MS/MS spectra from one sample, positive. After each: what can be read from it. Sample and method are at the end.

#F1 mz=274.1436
56.9654 | 8; 84.9602 | 24; 102.9704 | 4; 116.9859 | 4;
144.0806 | 16 <C10H10N+>; 158.9277 | 11; 172.0755 | 30 <C11H10NO+>; 176.9380 | 9;
202.0861 | 71 <C12H12NO2+>; 204.9327 | 6; 214.9182 | 2; 224.1074 | 10 <C15H14NO+>;
226.0859 | 14 <C14H12NO2+>; 232.9274 | 22; 233.0690 | 4; 250.9391 | 11;
256.1325 | 41 <C16H18NO2+>; 274.1432 | 100 <C16H20NO3+ (precursor)>
What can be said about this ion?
Tentative composition C16H20NO3+. This spectrum alone may not be enough to confirm it. Estimated probability 0.75. Retention time: 0.6 min.

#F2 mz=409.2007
69.0704 | 57 <C5H9+>; 145.0646 | 6 <C10H9O+>; 153.0182 | 98 <C7H5O4+>; 179.0342 | 5 <C9H7O4+>;
185.0594 | 7 <C12H9O2+>; 201.0540 | 24 <C12H9O3+>; 201.1275 | 24 <C14H17O+>; 227.0706 | 15 <C14H11O3+>;
251.0701 | 5 <C16H11O3+>; 255.0648 | 15 <C15H11O4+>; 267.0638 | 28; 279.0650 | 16 <C17H11O4+>;
285.0740 | 7; 297.0746 | 20; 335.1269 | 100 <C21H19O4+>; 341.1380 | 7 <C20H21O5+>;
353.1374 | 79 <C21H21O5+>; 409.2025 | 20 <C25H29O5+ (precursor)>
Which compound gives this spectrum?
Tentatively Abyssinone V, CC(C)=CCc1cc(C2CC(=O)c3c(O)cc(O)cc3O2)cc(CC=C(C)C)c1O or a related isomer (C25H28O5, [M+H]+). Estimated probability 0.50. Retention time: 6.7 min.
Candidates for C25H28O5 [M+H]+, with the chance of each: Abyssinone V, CC(C)=CCc1cc(C2CC(=O)c3c(O)cc(O)cc3O2)cc(CC=C(C)C)c1O, p=36%; CC(C)=CCc1cc(C2CC(=O)c3c(O)cc(O)cc3O2)cc2c1OC(C)(C)CC2, p=5%; something else, p=59%

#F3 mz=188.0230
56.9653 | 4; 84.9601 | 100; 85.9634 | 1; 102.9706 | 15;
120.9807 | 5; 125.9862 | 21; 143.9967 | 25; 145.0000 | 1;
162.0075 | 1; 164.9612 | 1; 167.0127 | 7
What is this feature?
Likely inorganic or metal-containing ion. Estimated probability 0.65. Retention time: 5.5 min.

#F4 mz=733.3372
147.0441 | 2; 201.0539 | 2; 203.0334 | 5 <C11H7O4+>; 211.0747 | 2;
215.0338 | 11 <C12H7O4+>; 215.0698 | 6 <C13H11O3+>; 229.0492 | 4 <C13H9O4+>; 229.0857 | 2;
233.0802 | 4; 243.1011 | 4; 245.0799 | 19; 257.0804 | 33 <C15H13O4+>;
271.0961 | 13 <C16H15O4+>; 283.0955 | 2; 313.1427 | 100 <C19H21O4+>; 325.1421 | 5;
339.1571 | 2; 381.2056 | 27 <C24H29O4+>
What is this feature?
Tentative composition C45H49O9+. Estimated probability 0.63. Retention time: 8.8 min.

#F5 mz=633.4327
95.0860 | 3 <C7H11+>; 163.1908 | 3; 409.1821 | 11 <C19H30NaO8+>; 521.3098 | 5 <C27H46NaO8+>;
633.4355 | 100 <C35H62NaO8+ (precursor)>
Annotation?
Tentative composition C35H62NaO8+. Estimated probability 0.89. Retention time: 9.7 min.

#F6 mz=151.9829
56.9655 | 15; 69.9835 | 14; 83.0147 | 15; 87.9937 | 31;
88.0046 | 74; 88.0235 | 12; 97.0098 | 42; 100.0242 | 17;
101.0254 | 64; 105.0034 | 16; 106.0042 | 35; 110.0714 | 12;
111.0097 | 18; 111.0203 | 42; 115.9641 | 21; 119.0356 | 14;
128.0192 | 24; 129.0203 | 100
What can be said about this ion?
No annotation. Retention time: 12.3 min.

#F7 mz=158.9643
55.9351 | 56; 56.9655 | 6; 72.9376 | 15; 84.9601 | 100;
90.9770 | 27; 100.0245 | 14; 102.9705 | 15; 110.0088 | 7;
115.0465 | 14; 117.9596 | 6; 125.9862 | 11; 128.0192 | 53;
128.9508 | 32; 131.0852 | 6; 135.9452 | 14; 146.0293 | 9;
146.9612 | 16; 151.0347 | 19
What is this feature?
Likely inorganic or metal-containing ion. Estimated probability 0.65. Retention time: 6.4 min.

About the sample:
Instrument: Q Exactive Plus
Study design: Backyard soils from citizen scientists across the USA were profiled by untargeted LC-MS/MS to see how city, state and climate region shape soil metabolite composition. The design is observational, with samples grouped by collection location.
Setting: city: Tampa
Material: backyard soil
State: FL
Extract: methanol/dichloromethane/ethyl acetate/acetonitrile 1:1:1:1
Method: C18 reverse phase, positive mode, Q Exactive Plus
Study: Universtiy of Oklahoma USA soils 2019
